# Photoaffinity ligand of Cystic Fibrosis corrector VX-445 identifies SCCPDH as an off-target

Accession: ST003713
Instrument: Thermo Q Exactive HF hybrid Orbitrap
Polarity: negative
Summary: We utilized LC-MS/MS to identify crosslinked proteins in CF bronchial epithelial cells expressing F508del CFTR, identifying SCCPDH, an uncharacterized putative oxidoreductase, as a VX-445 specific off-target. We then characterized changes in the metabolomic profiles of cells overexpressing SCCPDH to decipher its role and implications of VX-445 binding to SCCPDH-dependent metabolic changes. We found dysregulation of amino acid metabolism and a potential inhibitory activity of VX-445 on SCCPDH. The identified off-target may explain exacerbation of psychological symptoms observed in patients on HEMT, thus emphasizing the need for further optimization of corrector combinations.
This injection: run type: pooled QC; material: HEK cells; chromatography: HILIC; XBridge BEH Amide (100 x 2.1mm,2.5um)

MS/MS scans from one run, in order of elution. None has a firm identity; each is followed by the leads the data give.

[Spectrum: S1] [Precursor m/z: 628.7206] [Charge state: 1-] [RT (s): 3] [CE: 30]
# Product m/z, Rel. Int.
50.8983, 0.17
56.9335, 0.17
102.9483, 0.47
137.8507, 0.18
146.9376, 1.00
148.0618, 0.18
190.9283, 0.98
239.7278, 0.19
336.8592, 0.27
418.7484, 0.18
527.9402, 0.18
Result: Reads as inorganic or metal-containing ion.

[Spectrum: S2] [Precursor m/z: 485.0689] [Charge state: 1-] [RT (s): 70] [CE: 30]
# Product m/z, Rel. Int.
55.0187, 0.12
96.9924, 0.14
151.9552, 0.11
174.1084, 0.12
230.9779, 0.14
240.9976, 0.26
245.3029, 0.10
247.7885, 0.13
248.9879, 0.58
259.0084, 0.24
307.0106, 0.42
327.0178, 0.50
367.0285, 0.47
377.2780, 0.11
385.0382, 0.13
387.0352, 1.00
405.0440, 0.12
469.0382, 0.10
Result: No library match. Candidate ion formulas, none certain: C19H21N2O9S2- 0.14.

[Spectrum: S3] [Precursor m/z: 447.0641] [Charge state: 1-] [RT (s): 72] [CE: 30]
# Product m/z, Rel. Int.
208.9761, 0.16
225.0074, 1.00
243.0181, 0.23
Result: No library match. Candidate ion formulas, none certain: C17H21O10P2- 0.24.

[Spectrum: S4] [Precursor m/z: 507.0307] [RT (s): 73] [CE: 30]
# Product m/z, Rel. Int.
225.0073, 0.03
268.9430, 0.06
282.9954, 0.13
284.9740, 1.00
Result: Reads as inorganic or metal-containing ion. The spectrum may be mixed.

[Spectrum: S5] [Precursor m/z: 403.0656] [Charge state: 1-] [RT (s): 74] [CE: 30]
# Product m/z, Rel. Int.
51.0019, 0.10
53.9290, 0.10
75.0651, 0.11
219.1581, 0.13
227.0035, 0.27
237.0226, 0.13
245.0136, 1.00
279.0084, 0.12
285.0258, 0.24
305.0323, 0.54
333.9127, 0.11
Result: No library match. Candidate ion formulas, none certain: C13H16N4O9P- 0.29. The spectrum may be mixed.

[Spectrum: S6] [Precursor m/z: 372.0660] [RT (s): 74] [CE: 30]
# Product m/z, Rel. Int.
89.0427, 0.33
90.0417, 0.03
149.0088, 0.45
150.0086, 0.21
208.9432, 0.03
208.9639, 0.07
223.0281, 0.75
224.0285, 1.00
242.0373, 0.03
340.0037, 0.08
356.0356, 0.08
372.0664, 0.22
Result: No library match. Candidate ion formulas, none certain: C17H14N3O5S- 0.71. Top candidate: [M-H]- of C17H15N3O5S.

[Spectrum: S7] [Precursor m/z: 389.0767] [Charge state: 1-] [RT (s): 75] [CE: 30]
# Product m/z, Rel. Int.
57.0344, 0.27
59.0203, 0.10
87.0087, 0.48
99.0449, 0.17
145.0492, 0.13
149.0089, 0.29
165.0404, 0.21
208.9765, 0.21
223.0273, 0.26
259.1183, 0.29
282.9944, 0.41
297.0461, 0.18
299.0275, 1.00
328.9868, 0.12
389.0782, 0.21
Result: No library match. Candidate ion formulas, none certain: C13H17N4O8S- 0.24.

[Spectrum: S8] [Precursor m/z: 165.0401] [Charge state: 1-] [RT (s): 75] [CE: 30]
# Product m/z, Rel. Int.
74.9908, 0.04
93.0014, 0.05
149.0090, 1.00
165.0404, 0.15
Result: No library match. Candidate ion formulas, none certain: C4H4F3N4- 0.56. Top candidate: [M-H]- of C4H5F3N4.

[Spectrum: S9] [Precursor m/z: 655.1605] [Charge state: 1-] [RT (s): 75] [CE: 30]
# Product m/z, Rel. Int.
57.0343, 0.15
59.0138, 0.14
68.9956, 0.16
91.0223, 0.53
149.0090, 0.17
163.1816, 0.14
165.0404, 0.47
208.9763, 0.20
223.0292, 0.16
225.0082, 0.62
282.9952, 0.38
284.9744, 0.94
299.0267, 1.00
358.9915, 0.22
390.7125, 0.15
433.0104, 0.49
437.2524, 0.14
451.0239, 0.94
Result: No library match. No confident formula.

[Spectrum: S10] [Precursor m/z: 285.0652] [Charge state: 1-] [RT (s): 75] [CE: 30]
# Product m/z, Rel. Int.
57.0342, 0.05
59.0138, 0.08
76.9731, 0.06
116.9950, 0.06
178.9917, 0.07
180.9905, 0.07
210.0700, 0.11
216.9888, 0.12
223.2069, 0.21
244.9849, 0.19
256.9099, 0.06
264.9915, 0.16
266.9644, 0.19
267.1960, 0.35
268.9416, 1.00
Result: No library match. No confident formula.

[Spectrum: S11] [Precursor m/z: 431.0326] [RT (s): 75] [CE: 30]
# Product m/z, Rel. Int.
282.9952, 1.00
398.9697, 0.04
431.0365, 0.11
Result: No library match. Candidate ion formulas, none certain: C13H19O12S2- 0.67.

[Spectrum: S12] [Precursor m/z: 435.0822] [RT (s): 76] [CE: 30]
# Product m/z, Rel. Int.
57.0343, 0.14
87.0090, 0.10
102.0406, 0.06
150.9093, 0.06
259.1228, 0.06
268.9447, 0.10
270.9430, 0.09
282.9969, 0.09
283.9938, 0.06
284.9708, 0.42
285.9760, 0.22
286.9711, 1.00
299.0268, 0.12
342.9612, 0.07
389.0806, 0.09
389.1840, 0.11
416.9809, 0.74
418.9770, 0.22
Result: Reads as inorganic or metal-containing ion. The spectrum may be mixed.

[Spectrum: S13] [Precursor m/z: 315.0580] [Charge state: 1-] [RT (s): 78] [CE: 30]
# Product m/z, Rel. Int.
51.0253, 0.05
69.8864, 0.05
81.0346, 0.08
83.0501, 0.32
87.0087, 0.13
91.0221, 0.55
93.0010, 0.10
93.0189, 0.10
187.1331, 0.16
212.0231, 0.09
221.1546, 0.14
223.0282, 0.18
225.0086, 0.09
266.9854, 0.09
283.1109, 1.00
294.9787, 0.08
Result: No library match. No confident formula. The spectrum may be mixed.

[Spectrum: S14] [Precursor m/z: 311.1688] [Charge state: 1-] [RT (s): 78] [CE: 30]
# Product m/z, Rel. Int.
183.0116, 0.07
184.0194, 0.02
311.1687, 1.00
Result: [M-H]- of C17H28O3S; a weak lead is 4-undecan-3-ylbenzenesulfonic acid, CCCCCCCCC(CC)c1ccc(S(=O)(=O)O)cc1 or something close to it.
Structure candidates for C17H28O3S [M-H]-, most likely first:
0.15 4-undecan-3-ylbenzenesulfonic acid, CCCCCCCCC(CC)c1ccc(S(=O)(=O)O)cc1
0.08 4-undecan-2-ylbenzenesulfonic acid, CCCCCCCCCC(C)c1ccc(S(=O)(=O)O)cc1
0.03 C11-LAS, CCCCCCC(CCCC)c1ccc(S(=O)(=O)O)cc1
0.74 other
Peak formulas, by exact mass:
183.0116: C8H7O3S-
311.1687: precursor

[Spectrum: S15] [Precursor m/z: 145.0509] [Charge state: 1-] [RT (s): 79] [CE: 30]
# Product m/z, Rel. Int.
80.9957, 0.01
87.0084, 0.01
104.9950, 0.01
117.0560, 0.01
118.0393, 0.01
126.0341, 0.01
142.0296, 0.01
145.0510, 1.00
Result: Best ion formula, uncertain: C6H9O4-.

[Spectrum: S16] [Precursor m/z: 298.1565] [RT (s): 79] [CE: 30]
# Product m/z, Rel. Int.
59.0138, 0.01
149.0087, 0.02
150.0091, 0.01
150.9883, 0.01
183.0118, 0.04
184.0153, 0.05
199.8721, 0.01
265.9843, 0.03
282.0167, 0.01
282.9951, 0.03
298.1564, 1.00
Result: The ion is C16H25O3S-. What was isolated is the M+1 isotope of that ion.

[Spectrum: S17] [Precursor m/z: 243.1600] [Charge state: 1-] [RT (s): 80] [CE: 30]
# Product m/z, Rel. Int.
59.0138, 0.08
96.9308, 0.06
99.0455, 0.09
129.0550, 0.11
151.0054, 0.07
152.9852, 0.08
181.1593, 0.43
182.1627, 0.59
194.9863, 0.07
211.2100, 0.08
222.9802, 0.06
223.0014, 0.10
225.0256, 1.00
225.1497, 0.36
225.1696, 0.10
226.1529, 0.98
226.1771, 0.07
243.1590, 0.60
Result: The ion is C13H23O4-. The spectrum may be mixed.

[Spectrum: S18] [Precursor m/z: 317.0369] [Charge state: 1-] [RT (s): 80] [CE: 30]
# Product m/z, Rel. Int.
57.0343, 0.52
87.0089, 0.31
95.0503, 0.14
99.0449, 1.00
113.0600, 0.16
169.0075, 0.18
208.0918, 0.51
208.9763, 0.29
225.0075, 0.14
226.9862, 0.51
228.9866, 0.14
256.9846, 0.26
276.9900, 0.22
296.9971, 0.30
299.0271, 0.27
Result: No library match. No confident formula. The spectrum may be mixed.

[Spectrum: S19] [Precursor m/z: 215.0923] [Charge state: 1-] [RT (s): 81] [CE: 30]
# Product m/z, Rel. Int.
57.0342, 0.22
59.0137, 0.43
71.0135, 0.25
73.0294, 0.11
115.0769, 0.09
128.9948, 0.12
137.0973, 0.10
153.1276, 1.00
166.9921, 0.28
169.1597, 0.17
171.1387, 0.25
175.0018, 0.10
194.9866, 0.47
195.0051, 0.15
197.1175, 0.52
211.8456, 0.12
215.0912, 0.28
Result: The ion is C10H15O5-. This scan alone may not settle the call. The spectrum may be mixed.

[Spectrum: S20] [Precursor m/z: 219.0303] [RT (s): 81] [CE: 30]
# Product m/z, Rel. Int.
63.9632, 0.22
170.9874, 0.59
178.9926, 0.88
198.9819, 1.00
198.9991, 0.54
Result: Best ion formula, uncertain: C11H7O5-. Some main peaks are unassigned, so the spectrum may be mixed.

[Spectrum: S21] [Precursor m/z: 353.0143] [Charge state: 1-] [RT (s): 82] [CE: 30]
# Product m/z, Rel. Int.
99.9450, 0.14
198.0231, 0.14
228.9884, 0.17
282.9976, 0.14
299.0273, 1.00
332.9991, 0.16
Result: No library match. Candidate ion formulas, none certain: C18H10ClN2O2S- 0.09.

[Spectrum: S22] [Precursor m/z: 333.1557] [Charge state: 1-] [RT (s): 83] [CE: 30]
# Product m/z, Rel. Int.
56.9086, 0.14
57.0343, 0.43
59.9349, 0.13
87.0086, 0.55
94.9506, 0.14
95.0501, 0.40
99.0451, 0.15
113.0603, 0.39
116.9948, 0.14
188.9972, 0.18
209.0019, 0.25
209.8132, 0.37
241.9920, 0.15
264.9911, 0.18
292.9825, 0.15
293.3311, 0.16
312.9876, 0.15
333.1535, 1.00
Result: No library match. Candidate ion formulas, none certain: C15H25O8- 0.16; C14H26N2O5P- 0.10; C16H21N4O4- 0.09.

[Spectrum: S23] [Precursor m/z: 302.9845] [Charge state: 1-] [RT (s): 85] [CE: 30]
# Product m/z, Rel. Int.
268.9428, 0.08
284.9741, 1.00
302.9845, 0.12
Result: Reads as inorganic or metal-containing ion.

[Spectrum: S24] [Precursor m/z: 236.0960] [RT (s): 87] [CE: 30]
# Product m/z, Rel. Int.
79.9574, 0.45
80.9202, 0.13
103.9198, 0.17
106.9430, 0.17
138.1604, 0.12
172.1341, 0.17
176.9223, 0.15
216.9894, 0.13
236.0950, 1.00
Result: The ion is C9H18NO4S-. This scan alone may not settle the call.

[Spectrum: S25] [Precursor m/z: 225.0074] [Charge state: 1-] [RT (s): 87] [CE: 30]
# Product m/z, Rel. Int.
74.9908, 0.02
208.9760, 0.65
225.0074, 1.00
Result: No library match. Candidate ion formulas, none certain: C6H9O7S- 0.56. Top candidate: [M-H]- of C6H10O7S.
